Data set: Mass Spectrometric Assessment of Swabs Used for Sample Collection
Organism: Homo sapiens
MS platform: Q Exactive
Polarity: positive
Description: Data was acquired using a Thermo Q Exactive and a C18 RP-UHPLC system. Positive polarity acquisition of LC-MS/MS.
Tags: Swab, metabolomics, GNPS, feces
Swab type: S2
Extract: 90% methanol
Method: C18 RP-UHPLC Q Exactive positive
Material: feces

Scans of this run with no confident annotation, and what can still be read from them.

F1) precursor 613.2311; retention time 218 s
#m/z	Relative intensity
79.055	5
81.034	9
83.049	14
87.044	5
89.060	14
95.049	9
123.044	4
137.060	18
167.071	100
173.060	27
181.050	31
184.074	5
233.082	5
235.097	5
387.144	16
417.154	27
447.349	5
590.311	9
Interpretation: Best ion formula, uncertain: C32H37O12+.
Assigned peaks: 79.055: C6H7+; 81.034: C5H5O+; 83.049: C5H7O+; 87.044: C4H7O2+; 89.060: C4H9O2+; 95.049: C6H7O+; 123.044: C7H7O2+; 137.060: C8H9O2+; 167.071: C9H11O3+; 173.060: C11H9O2+; 181.050: C9H9O4+; 233.082: C13H13O4+; 235.097: C13H15O4+; 387.144: C21H23O7+; 417.154: C22H25O8+

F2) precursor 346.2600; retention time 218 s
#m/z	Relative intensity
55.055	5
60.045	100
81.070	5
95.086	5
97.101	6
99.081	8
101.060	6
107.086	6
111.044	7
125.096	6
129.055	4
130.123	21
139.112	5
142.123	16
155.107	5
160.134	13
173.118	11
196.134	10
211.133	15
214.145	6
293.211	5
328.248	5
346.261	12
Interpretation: Ranked ion formulas (unconfirmed): C18H36NO5+ 0.73. Top candidate: [M+H]+ of C18H35NO5. If C18H36NO5+: fragments: 328.248 C18H34NO4+, 293.211 C18H29O3+, 214.145 C11H20NO3+, 173.118 C9H17O3+, 160.134 C8H18NO2+, 155.107 C9H15O2+, 142.123 C8H16NO+, 139.112 C9H15O+, 130.123 C7H16NO+, 129.055 C6H9O3+, 125.096 C8H13O+, 111.044 C6H7O2+, 107.086 C8H11+, 101.060 C5H9O2+, 99.081 C6H11O+, 97.101 C7H13+, 95.086 C7H11+, 81.070 C6H9+, 60.045 C2H6NO+, 55.055 C4H7+. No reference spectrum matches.

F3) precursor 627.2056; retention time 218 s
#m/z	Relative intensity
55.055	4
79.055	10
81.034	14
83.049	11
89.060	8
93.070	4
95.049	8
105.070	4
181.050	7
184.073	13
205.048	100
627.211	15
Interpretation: Best ion formula, uncertain: C30H36NaO13+.
Assigned peaks: 55.055: C4H7+; 79.055: C6H7+; 81.034: C5H5O+; 83.049: C5H7O+; 89.060: C4H9O2+; 93.070: C7H9+; 95.049: C6H7O+; 105.070: C8H9+; 181.050: C9H9O4+; 184.073: C9H12O4+•; 205.048: C9H10NaO4+; 627.211: precursor

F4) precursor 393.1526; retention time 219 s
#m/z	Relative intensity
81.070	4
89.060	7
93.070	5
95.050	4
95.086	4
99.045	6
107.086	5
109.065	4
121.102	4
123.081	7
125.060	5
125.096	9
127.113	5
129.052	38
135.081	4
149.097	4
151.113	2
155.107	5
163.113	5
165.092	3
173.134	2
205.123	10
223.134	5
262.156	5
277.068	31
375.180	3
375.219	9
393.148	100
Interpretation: Low-mass fragments fit 165.092 C10H13O2+, 163.113 C11H15O+, 155.107 C9H15O2+, 149.097 C10H13O+, 135.081 C9H11O+, 125.096 C8H13O+, 125.060 C7H9O2+, 123.081 C8H11O+, 121.102 C9H13+, 109.065 C7H9O+, 107.086 C8H11+, 99.045 C5H7O2+, 95.086 C7H11+, 95.050 C6H7O+, 93.070 C7H9+, 89.060 C4H9O2+, 81.070 C6H9+. No formula scored well. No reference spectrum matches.

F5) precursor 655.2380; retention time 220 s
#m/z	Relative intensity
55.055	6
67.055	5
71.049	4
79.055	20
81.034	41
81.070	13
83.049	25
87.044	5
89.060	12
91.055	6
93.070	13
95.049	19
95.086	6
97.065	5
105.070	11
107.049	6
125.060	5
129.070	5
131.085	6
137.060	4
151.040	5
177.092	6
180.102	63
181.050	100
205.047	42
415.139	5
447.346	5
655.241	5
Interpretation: Best ion formula, uncertain: C32H40NaO13+. A better scan would help confirm this.
Assigned peaks: 55.055: C4H7+; 67.055: C5H7+; 71.049: C4H7O+; 79.055: C6H7+; 81.034: C5H5O+; 81.070: C6H9+; 83.049: C5H7O+; 87.044: C4H7O2+; 89.060: C4H9O2+; 91.055: C7H7+; 93.070: C7H9+; 95.049: C6H7O+; 95.086: C7H11+; 97.065: C6H9O+; 105.070: C8H9+; 107.049: C7H7O+; 125.060: C7H9O2+; 129.070: C10H9+; 131.085: C10H11+; 137.060: C8H9O2+; 151.040: C8H7O3+; 177.092: C11H13O2+; 181.050: C9H9O4+; 205.047: C9H10NaO4+; 655.241: precursor

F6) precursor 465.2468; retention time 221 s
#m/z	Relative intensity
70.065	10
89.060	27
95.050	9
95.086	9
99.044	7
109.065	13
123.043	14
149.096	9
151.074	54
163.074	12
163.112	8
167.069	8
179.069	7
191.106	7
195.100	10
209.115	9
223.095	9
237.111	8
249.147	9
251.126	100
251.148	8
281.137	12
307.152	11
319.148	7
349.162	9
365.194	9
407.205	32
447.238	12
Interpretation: Neutral losses: H2O to 447.238. Low-mass fragments fit 149.096 C10H13O+, 109.065 C7H9O+, 99.044 C5H7O2+, 95.086 C7H11+, 95.050 C6H7O+, 89.060 C4H9O2+, 70.065 C4H8N+. No formula scored well. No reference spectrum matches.

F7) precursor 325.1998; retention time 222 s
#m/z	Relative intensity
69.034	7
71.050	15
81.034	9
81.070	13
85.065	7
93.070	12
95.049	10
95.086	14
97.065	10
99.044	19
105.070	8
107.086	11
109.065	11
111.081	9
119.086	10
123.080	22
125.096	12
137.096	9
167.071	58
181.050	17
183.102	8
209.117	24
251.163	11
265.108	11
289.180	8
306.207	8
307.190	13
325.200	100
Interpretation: Neutral losses: H2O to 307.190. Ranked ion formulas (unconfirmed): C18H29O5+ 0.83. If C18H29O5+: peaks explained: 307.190 C18H27O4+, 289.180 C18H25O3+, 209.117 C12H17O3+, 183.102 C10H15O3+, 181.050 C9H9O4+, 167.071 C9H11O3+, 137.096 C9H13O+, 125.096 C8H13O+, 123.080 C8H11O+, 119.086 C9H11+, 111.081 C7H11O+, 109.065 C7H9O+, 107.086 C8H11+, 105.070 C8H9+, 99.044 C5H7O2+, 97.065 C6H9O+, 95.086 C7H11+, 95.049 C6H7O+, 93.070 C7H9+, 85.065 C5H9O+, 81.070 C6H9+, 81.034 C5H5O+, 71.050 C4H7O+, 69.034 C4H5O+. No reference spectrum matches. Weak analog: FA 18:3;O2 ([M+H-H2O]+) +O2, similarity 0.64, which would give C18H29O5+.

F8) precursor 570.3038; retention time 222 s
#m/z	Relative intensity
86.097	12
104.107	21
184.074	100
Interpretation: Ranked ion formulas (unconfirmed): C30H45NNaO8+ 0.56. Top candidate: [M+Na]+ of C30H45NO8. If C30H45NNaO8+: fragment formulas: 184.074 C10H11NNaO+, 104.107 C5H14NO+, 86.097 C5H12N+. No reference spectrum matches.
